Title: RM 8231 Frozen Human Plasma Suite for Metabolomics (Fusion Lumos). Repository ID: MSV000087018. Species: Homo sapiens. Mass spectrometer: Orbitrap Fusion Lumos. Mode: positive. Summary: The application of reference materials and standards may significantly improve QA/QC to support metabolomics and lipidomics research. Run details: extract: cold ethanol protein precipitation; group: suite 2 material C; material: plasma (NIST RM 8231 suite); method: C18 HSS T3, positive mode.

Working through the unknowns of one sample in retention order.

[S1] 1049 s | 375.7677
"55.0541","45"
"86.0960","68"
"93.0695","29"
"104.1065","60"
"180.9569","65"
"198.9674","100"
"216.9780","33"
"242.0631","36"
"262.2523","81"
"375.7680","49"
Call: By mass alone: 104.1065 C5H14NO+, 93.0695 C7H9+, 86.0960 C5H12N+, 55.0541 C4H7+. Possible markers: 104.1065 (choline). Formula: undetermined. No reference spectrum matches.

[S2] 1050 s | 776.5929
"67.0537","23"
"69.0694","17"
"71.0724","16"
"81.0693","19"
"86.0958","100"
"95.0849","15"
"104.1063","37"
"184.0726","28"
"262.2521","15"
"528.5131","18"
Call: By mass alone: 104.1063 C5H14NO+, 95.0849 C7H11+, 86.0958 C5H12N+, 81.0693 C6H9+, 69.0694 C5H9+, 67.0537 C5H7+. Possible markers: 104.1063 (choline). Formula: undetermined. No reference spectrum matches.

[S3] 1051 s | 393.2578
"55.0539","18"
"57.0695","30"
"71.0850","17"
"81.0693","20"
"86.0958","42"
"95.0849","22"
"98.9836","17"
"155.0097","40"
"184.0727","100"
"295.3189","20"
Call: By mass alone: 95.0849 C7H11+, 86.0958 C5H12N+, 81.0693 C6H9+, 71.0850 C5H11+, 57.0695 C4H9+, 55.0539 C4H7+. Formula: undetermined. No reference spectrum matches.

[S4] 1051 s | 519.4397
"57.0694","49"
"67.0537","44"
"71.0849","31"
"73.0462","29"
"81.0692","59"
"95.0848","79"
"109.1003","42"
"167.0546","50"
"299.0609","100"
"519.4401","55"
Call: By mass alone: 109.1003 C8H13+, 95.0848 C7H11+, 81.0692 C6H9+, 71.0849 C5H11+, 67.0537 C5H7+, 57.0694 C4H9+. Formula: undetermined. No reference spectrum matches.

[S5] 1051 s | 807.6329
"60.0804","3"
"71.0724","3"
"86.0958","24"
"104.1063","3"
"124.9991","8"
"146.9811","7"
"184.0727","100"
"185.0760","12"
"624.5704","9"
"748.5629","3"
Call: Best ion formula, uncertain: C45H89N2NaO6P+. Estimated probability 0.77.
Annotated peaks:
  86.0958 = C5H12N+
  146.9811 = C2H5NaO4P+

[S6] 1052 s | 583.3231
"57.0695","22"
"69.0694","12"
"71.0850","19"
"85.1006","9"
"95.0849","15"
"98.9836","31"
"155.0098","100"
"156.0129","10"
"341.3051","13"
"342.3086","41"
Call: Likely the lipid LPI 18:0 (C27H53O12P, [M+H-H2O]+). Estimated probability 0.86.
Annotated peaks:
  57.0695 = C4H9+
  69.0694 = C5H9+
  71.0850 = C5H11+
  85.1006 = C6H13+
  95.0849 = C7H11+
  98.9836 = H4O4P+
  155.0098 = C3H8O5P+

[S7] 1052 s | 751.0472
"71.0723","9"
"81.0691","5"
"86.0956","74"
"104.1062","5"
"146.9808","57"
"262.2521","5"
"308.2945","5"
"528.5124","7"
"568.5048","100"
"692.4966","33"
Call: By mass alone: 86.0956 C5H12N+, 81.0691 C6H9+. Formula: undetermined. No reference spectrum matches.

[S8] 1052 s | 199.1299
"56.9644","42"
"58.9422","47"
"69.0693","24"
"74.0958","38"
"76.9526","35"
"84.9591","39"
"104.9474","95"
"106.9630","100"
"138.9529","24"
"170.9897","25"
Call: By mass alone: 74.0958 C4H12N+. Formula: undetermined. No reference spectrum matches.

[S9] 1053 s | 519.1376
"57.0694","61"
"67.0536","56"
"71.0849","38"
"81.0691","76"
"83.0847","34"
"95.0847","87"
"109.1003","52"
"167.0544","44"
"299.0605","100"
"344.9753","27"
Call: By mass alone: 109.1003 C8H13+, 95.0847 C7H11+, 83.0847 C6H11+, 81.0691 C6H9+, 71.0849 C5H11+, 67.0536 C5H7+, 57.0694 C4H9+. Formula: undetermined. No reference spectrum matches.

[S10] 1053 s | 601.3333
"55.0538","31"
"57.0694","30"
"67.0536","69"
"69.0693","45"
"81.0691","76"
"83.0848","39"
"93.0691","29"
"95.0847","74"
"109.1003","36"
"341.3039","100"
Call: The ion is C27H54O12P+. Class: Glycerophospholipids. Estimated probability 0.95.
Annotated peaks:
  55.0538 = C4H7+
  57.0694 = C4H9+
  67.0536 = C5H7+
  69.0693 = C5H9+
  81.0691 = C6H9+
  83.0848 = C6H11+
  93.0691 = C7H9+
  95.0847 = C7H11+
  109.1003 = C8H13+

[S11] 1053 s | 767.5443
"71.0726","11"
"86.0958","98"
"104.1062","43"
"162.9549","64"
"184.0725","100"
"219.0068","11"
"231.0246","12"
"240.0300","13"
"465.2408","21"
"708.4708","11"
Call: By mass alone: 104.1062 C5H14NO+, 86.0958 C5H12N+. Possible markers: 104.1062 (choline). Formula: undetermined. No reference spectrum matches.

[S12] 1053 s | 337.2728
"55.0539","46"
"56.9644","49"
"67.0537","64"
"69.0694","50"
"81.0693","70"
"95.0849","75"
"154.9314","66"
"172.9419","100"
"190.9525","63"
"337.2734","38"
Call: The ion is C21H37O3+. May be an in-source fragment. Estimated probability 0.92.
Annotated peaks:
  55.0539 = C4H7+
  67.0537 = C5H7+
  69.0694 = C5H9+
  81.0693 = C6H9+
  95.0849 = C7H11+
  337.2734 = precursor

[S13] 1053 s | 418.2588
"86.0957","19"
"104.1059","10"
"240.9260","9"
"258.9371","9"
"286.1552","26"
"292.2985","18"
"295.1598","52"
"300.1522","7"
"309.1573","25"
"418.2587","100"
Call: By mass alone: 104.1059 C5H14NO+, 86.0957 C5H12N+. Possible markers: 104.1059 (choline), 86.0957 (leucine or isoleucine immonium). Formula: undetermined. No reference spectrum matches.

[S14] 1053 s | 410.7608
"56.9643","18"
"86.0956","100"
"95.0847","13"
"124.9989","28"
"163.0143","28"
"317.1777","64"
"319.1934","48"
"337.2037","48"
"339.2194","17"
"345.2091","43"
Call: By mass alone: 95.0847 C7H11+, 86.0956 C5H12N+. Formula: undetermined. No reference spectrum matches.

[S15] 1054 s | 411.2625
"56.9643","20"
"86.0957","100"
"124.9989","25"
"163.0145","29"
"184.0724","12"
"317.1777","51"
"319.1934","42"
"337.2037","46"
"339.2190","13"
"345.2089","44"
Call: By mass alone: 86.0957 C5H12N+. Formula: undetermined. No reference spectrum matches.

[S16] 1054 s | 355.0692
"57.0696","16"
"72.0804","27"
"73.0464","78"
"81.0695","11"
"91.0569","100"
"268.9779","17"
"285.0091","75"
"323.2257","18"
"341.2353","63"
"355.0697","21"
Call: Reads as metal adduct ion. Estimated probability 0.97.

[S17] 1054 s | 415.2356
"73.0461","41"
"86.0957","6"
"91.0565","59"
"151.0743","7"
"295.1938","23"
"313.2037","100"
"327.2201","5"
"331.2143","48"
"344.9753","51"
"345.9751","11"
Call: By mass alone: 151.0743 C9H11O2+, 86.0957 C5H12N+. Formula: undetermined. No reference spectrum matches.

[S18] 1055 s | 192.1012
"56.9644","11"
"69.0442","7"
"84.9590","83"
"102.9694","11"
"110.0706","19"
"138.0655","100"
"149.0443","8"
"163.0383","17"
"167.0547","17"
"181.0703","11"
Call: Best ion formula, uncertain: C11H14NO2+. The call may need more than this one scan. Some main peaks are unassigned, so the spectrum may be mixed.

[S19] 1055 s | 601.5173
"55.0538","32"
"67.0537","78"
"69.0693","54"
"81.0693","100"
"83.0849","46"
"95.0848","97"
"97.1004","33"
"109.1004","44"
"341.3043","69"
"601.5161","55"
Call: Likely formula C39H70O5 ([M+H-H2O]+, ion C39H69O4+). Estimated probability 0.89.
Annotated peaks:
  55.0538 = C4H7+
  67.0537 = C5H7+
  69.0693 = C5H9+
  81.0693 = C6H9+
  83.0849 = C6H11+
  95.0848 = C7H11+
  97.1004 = C7H13+
  109.1004 = C8H13+
  601.5161 = precursor

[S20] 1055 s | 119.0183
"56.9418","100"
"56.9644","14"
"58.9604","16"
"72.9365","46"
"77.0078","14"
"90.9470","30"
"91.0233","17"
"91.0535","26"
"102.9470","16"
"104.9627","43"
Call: Reads as inorganic or metal-containing ion. Estimated probability 0.80.

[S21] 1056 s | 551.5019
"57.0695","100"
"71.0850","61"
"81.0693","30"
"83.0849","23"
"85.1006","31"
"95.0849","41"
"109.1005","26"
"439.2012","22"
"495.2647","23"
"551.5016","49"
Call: Best ion formula, uncertain: C35H67O4+.
Annotated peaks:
  57.0695 = C4H9+
  71.0850 = C5H11+
  81.0693 = C6H9+
  83.0849 = C6H11+
  85.1006 = C6H13+
  95.0849 = C7H11+
  109.1005 = C8H13+
  551.5016 = precursor

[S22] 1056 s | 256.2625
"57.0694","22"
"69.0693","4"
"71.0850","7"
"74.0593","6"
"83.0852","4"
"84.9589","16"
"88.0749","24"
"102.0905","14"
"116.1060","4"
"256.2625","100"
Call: [M+H]+ of C16H33NO; probably Palmitamide, CCCCCCCCCCCCCCCC(N)=O or a near isomer. Class: Fatty Acyls. Estimated probability 0.76.
Annotated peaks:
  57.0694 = C4H9+
  69.0693 = C5H9+
  71.0850 = C5H11+
  74.0593 = C3H8NO+
  83.0852 = C6H11+
  88.0749 = C4H10NO+
  102.0905 = C5H12NO+
  116.1060 = C6H14NO+
  256.2625 = precursor
Ranked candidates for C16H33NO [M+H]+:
  Palmitamide, CCCCCCCCCCCCCCCC(N)=O, p=0.33
  other, p=0.67

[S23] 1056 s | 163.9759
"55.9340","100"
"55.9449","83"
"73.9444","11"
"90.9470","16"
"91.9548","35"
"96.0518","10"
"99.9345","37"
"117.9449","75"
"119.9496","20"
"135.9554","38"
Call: Reads as inorganic or metal-containing ion. Estimated probability 0.80.

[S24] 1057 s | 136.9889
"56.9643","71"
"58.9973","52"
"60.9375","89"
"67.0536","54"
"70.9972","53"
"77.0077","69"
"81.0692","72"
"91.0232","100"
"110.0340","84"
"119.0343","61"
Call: Reads as iron adduct ion (FeC2H9O3+). A better scan would help confirm this. Estimated probability 0.95.

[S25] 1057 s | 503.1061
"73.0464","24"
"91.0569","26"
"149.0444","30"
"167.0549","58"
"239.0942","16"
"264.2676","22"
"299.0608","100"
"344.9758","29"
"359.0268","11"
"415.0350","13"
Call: Reads as siloxane background ion. Estimated probability 0.95.

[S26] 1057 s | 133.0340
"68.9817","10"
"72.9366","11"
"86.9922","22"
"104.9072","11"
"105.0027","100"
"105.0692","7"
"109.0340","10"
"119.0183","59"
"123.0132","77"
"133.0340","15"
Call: Reads as magnesium adduct ion (MgC3H9O4+). Estimated probability 0.97.

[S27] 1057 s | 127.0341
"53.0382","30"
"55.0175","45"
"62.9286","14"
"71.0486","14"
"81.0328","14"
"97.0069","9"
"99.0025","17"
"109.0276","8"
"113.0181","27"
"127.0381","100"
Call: Precursor loses C2H4 to 99.0025. By mass alone: 71.0486 C4H7O+. Formula: undetermined. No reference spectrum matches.

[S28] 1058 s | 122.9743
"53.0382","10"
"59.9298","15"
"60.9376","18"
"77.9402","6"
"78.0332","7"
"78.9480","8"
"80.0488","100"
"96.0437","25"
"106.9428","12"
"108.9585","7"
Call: Formula: undetermined. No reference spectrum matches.

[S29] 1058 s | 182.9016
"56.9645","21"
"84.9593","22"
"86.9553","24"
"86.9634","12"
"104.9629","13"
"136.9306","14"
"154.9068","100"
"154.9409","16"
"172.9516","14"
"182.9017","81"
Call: Reads as inorganic or metal-containing ion. Estimated probability 0.80.

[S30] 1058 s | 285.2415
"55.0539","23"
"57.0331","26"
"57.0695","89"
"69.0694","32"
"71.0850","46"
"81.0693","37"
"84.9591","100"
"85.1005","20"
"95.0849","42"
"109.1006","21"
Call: The ion is C17H33O3+. Estimated probability 0.98.
Annotated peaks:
  55.0539 = C4H7+
  57.0331 = C3H5O+
  57.0695 = C4H9+
  69.0694 = C5H9+
  71.0850 = C5H11+
  81.0693 = C6H9+
  85.1005 = C6H13+
  95.0849 = C7H11+
  109.1006 = C8H13+

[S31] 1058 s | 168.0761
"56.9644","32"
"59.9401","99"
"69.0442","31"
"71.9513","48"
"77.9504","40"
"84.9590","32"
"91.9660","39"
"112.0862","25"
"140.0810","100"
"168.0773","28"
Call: Best ion formula, uncertain: C7H10N3O2+. A better scan would help confirm this. Some main peaks are unassigned, so the spectrum may be mixed.

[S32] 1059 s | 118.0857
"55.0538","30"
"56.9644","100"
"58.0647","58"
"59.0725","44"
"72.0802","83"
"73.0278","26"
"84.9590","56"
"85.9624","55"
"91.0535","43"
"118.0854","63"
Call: Best ion formula, uncertain: C5H12NO2+.

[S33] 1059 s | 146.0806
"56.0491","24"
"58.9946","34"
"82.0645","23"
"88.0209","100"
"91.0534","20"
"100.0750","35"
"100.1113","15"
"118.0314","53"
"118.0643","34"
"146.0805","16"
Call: Best ion formula, uncertain: C6H12NO3+. Some main peaks are unassigned, so the spectrum may be mixed.

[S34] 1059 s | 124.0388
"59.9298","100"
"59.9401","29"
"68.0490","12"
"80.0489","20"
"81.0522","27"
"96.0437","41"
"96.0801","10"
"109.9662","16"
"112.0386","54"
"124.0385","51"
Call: Likely formula C6H5NO2 ([M+H]+, ion C6H6NO2+).
